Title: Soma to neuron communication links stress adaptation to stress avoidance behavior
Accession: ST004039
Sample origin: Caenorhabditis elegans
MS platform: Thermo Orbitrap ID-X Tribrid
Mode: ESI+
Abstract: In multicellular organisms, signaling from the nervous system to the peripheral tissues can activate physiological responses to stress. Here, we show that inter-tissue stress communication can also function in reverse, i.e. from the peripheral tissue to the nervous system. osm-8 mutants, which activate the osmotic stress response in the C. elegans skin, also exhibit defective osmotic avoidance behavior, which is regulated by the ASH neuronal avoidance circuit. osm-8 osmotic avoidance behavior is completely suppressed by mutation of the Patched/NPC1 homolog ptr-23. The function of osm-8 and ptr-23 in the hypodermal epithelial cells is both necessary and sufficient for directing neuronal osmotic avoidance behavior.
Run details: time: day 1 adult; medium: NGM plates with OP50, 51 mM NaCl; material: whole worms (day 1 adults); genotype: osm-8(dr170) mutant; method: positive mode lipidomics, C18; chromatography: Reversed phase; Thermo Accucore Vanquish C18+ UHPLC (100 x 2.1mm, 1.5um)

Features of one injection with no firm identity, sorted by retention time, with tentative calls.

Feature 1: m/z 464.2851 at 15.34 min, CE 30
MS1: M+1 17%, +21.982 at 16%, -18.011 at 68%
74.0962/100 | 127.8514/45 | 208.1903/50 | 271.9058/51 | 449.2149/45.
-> Ion formula probably C22H42NO9+. This ion alone may not settle the call. Much of the strong signal is not assigned to this ion.

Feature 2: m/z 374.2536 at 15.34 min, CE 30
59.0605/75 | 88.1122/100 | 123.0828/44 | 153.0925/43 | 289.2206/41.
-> Ion formula probably C19H36NO6+. This scan alone may not settle the call. Much of the strong signal is not assigned to this ion. The spectrum may be mixed.

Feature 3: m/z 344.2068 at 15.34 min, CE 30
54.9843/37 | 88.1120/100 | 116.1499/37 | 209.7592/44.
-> Ion formula probably C17H30NO6+. This ion alone may not settle the call. Much of the strong signal is not assigned to this ion. The spectrum may be mixed.

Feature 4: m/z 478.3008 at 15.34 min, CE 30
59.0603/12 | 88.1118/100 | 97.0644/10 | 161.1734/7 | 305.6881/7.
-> Low-mass fragments fit 97.0644 C6H9O+, 88.1118 C5H14N+, 59.0603 C2H7N2+. The spectrum may be mixed.

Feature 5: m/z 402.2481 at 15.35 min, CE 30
59.0602/67 | 64.9884/38 | 88.1121/100 "C5H14N+" | 102.1276/87 "C6H16N+" | 353.4255/46.
-> Ion formula probably C20H36NO7+. This ion alone may not settle the call. The spectrum may be mixed.

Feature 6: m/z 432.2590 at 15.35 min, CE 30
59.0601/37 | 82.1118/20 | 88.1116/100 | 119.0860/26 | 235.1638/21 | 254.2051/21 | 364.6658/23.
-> Low-mass fragments fit 88.1116 C5H14N+, 59.0601 C2H7N2+. The spectrum may be mixed.

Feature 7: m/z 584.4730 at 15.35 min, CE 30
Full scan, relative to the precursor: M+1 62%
89.0596/84 "C4H9O2+" | 94.9942/24 | 133.0861/100 "C6H13O3+" | 276.7043/30 | 371.2243/25.
-> Ion C30H66NO9+, likely [M+NH4]+ of C30H62O9; structure open.
Chance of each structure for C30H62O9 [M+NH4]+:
34% CCCCCCCCCCCCCCOCCOCCOCCOCCOCCOCCOCCOCCO
5% CCCCCCCCOCCOCCOCCOCCOCCOCCOCCOCCOCCCCCC
5% CCCCCCCOCCOCCOCCOCCOCCOCCOCCOCCOCCCCCCC
56% other

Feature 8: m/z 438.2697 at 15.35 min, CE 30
59.0603/45 | 89.0599/68 "C4H9O2+" | 133.0859/100 "C6H13O3+" | 239.1481/57 "C10H23O6+".
-> Ion formula probably C20H40NO9+. This ion alone may not settle the call. The spectrum may be mixed.

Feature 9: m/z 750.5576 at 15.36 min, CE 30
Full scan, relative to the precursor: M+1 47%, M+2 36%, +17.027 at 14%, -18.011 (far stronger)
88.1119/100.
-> Low-mass fragments fit 88.1119 C5H14N+. Candidate ion formulas, none certain: C40H82NO7P2+ 0.21.

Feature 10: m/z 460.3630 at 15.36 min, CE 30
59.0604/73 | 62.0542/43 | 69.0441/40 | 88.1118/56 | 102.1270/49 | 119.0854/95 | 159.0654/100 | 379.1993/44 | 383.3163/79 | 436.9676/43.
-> The ion is C25H50NO6+. The spectrum may be mixed.

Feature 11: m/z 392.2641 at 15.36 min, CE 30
57.0699/8 "C4H9+" | 71.0853/14 "C5H11+" | 88.1120/10 "C5H14N+" | 149.0231/100 "C8H5O3+" | 150.0267/41 | 167.0347/11 | 168.0378/6.
-> Ion formula probably C19H38NO7+. This ion alone may not settle the call. The spectrum may be mixed.

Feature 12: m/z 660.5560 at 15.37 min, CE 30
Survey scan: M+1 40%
81.0707/35 "C6H9+" | 121.1003/44 "C9H13+" | 140.0887/36 | 156.1929/35 | 339.2891/100 "C21H39O3+" | 388.0014/37 | 478.9430/38.
-> Ion formula probably C41H74NO5+.

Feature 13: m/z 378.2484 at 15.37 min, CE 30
97.0648/100 "C6H9O+" | 99.0440/75 "C5H7O2+" | 181.0053/39 | 345.2390/51.
-> Ion formula probably C18H36NO7+. The spectrum may be mixed.

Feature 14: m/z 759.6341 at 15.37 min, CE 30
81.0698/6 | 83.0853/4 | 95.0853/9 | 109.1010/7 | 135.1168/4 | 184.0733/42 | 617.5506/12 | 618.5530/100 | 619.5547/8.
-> Ion formula probably C43H88N2O6P+. The spectrum may be mixed.

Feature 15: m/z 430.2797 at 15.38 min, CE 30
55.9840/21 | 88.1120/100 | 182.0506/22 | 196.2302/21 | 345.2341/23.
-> Low-mass fragments fit 88.1120 C5H14N+. The spectrum may be mixed.

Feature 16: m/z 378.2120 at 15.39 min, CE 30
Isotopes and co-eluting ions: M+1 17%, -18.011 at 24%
59.0603/41 | 97.0641/46 "C6H9O+" | 99.0438/100 "C5H7O2+" | 123.0807/50 "C8H11O+".
-> Ion formula probably C17H32NO8+. This scan alone may not settle the call.

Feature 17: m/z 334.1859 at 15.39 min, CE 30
97.0649/100 "C6H9O+" | 101.0600/70 "C5H9O2+" | 113.0598/79 "C6H9O2+" | 184.0837/53 | 241.9707/47.
-> Ion formula probably C15H28NO7+. The spectrum may be mixed.

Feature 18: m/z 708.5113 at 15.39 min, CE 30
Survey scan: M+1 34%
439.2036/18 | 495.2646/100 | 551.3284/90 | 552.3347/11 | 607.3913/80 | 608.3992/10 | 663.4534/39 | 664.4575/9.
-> Losses from the precursor: C2H7N to 663.4534. Candidate ion formulas, none certain: C44H71NO4P+ 0.26.

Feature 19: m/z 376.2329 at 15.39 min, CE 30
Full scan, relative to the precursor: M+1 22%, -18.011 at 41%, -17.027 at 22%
59.0604/68 | 88.1120/100 "C5H14N+" | 99.0440/37 "C5H7O2+" | 156.0899/30 | 169.1093/27.
-> Ion formula probably C18H34NO7+. This scan alone may not settle the call.

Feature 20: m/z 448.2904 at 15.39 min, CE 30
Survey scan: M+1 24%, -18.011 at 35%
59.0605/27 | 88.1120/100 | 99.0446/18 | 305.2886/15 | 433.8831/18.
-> Low-mass fragments fit 88.1120 C5H14N+, 59.0605 C2H7N2+.

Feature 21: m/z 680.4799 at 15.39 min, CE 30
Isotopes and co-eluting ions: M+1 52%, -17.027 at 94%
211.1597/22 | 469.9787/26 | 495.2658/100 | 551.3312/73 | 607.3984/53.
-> Tentatively Tris(2,4-di-tert-butylphenyl)phosphate, CC(C)(C)c1ccc(OP(=O)(Oc2ccc(C(C)(C)C)cc2C(C)(C)C)Oc2ccc(C(C)(C)C)cc2C(C)(C)C)c(C(C)(C)C)c1 (C42H63O4P, [M+NH4]+).

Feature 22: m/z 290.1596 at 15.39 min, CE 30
89.9782/23 | 93.0840/23 | 169.0864/100 "C9H13O3+".
-> Ion formula probably C13H24NO6+. The spectrum may be mixed.

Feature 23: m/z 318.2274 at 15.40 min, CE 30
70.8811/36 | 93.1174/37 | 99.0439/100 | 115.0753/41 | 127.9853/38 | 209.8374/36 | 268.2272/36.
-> Ion formula probably C16H32NO5+. This scan alone may not settle the call. The spectrum may be mixed.

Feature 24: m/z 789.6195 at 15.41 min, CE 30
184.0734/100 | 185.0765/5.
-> [M+H]+ of PC 36:1, C44H86NO8P. The selected precursor is its M+1 isotope peak. The spectrum may be mixed.

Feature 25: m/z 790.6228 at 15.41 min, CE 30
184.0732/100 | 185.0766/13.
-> Probably PC 36:1, C44H86NO8P, as [M+H]+. The selected precursor is its M+2 isotope peak. The spectrum may be mixed.

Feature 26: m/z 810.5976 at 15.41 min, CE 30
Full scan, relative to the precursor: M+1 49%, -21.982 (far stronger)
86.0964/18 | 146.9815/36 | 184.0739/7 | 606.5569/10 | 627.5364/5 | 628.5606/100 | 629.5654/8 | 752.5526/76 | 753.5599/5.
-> The ion is C44H86NNaO8P+. This scan alone may not settle the call.

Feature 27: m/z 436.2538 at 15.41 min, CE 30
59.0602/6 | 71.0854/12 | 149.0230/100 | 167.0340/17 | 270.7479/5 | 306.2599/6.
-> Low-mass fragments fit 71.0854 C5H11+, 59.0602 C2H7N2+. The spectrum may be mixed.

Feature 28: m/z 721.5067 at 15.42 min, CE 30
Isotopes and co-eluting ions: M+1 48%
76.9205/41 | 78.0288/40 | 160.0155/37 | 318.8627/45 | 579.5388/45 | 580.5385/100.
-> Ion formula probably C44H70N2O4P+. This ion alone may not settle the call. Much of the strong signal is not assigned to this ion.

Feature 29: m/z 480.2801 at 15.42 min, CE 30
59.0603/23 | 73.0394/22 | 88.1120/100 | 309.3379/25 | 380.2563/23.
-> Low-mass fragments fit 88.1120 C5H14N+, 73.0394 C2H5N2O+, 59.0603 C2H7N2+. The spectrum may be mixed.

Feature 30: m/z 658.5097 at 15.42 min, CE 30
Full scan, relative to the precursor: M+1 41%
88.1122/29 | 89.0597/100 "C4H9O2+" | 133.0862/73 "C6H13O3+" | 204.2269/19 | 358.0403/19 | 524.5826/20.
-> Ion formula probably C33H72NO11+. Class: Organooxygen compounds.

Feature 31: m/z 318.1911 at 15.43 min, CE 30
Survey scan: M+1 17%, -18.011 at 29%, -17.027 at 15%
97.0648/79 "C6H9O+" | 99.0438/100 "C5H7O2+" | 123.0801/63 "C8H11O+" | 240.2365/51.
-> Ion formula probably C15H28NO6+.

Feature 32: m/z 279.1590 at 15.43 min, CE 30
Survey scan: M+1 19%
57.0700/4 "C4H9+" | 149.0231/100 "C8H5O3+" | 279.1576/6 "C16H23O4+ (precursor)".
-> The ion is C16H23O4+. Class: Benzene and substituted derivatives. This scan alone may not settle the call.
Chance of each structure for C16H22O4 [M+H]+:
29% Dibutyl phthalate, CCCCOC(=O)c1ccccc1C(=O)OCCCC
9% Diisobutyl phthalate, CC(C)COC(=O)c1ccccc1C(=O)OCC(C)C
6% Octyl hydrogen phthalate, CCCCCCCCOC(=O)c1ccccc1C(=O)O
4% MEHP, CCCCC(CC)COC(=O)c1ccccc1C(=O)O
52% other

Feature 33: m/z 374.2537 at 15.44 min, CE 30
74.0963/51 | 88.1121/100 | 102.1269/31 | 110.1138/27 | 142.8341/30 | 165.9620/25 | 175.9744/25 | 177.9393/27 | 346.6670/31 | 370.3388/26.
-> Ion formula probably C19H36NO6+. This scan alone may not settle the call. Much of the strong signal is not assigned to this ion. The spectrum may be mixed.

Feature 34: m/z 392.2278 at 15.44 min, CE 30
57.0700/11 "C4H9+" | 71.0856/16 "C5H11+" | 88.1122/14 | 113.0599/4 "C6H9O2+" | 149.0231/100 "C8H5O3+" | 150.0264/45 | 167.0338/14 "C8H7O4+" | 168.0374/5.
-> Ion formula probably C18H34NO8+. The call may need more than this one scan. The spectrum may be mixed.
